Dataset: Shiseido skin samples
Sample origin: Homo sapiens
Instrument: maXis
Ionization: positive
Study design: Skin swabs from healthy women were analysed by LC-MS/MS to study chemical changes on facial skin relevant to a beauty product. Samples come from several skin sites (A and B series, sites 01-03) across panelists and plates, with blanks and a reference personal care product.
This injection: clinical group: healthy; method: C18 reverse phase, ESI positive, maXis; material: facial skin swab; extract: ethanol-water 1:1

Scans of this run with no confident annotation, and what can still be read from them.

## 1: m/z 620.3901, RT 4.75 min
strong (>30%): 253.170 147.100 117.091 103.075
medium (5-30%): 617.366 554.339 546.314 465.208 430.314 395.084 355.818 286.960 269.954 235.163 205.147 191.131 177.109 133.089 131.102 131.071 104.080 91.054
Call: Formula candidates: C31H59NO9P+, score 0.17.

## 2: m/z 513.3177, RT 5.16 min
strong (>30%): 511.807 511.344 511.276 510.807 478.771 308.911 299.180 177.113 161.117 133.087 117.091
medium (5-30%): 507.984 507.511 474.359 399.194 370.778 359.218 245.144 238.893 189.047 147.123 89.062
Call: By mass alone: 147.123 C5H15N4O+.

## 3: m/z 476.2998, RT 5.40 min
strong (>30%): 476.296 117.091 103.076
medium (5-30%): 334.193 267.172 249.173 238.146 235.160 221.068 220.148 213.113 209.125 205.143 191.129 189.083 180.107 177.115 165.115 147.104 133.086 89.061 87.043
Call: By mass alone: 89.061 C4H9O2+, 87.043 C4H7O2+.

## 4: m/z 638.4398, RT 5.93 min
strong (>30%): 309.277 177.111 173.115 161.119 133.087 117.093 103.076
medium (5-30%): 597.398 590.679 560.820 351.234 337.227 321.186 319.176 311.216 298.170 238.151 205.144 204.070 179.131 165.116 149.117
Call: By mass alone: 149.117 C7H17O3+.

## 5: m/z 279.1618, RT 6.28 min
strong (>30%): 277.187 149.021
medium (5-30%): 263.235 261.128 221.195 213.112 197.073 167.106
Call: Composition C16H23O4+; not identified further. A better scan would help confirm this. Much of the strong signal is not assigned to this ion.

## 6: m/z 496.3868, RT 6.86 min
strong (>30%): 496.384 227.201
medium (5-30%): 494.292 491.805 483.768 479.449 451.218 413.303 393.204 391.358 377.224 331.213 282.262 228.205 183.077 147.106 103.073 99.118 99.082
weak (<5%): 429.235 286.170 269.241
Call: [M+NH4]+ of C25H50O8; probably CCCCCCCCCCCC(=O)OCCOCCOCCOCCOCCOCCOC or a near isomer. Class: Fatty Acyls. A better scan would help confirm this.
Chance of each structure for C25H50O8 [M+NH4]+: CCCCCCCCCCCC(=O)OCCOCCOCCOCCOCCOCCOC: 0.71; none of these: 0.29
Peaks: 496.384 precursor; 227.201 C14H27O2+; 99.118 C7H15+; 99.082 C6H11O+

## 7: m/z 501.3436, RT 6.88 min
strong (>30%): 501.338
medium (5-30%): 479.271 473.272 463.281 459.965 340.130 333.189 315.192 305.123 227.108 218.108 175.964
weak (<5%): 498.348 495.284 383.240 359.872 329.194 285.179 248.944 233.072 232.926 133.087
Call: Ion formula probably C25H50NaO8+. This ion alone may not settle the call.

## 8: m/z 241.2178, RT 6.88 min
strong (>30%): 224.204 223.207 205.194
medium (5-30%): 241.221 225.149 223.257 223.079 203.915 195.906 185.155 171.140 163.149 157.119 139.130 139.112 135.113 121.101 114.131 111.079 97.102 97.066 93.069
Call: Ion C15H29O2+, likely [M+H]+ of C15H28O2; structure open.
Chance of each structure for C15H28O2 [M+H]+: 10-hexyloxecan-2-one, CCCCCCC1CCCCCCCC(=O)O1: 0.10; none of these: 0.90
Peaks: 223.207 C15H27O+ (loss of H2O); 205.194 C15H25+ (loss of 2 H2O); 185.155 C11H21O2+ (loss of C4H8); 171.140 C10H19O2+ (loss of C5H10); 163.149 C12H19+ (loss of C3H10O2); 139.112 C9H15O+ (loss of C6H14O); 121.101 C9H13+ (loss of C6H16O2); 111.079 C7H11O+ (loss of C8H18O); 97.102 C7H13+ (loss of C8H16O2); 97.066 C6H9O+ (loss of C9H20O); 93.069 C7H9+ (loss of C8H20O2)
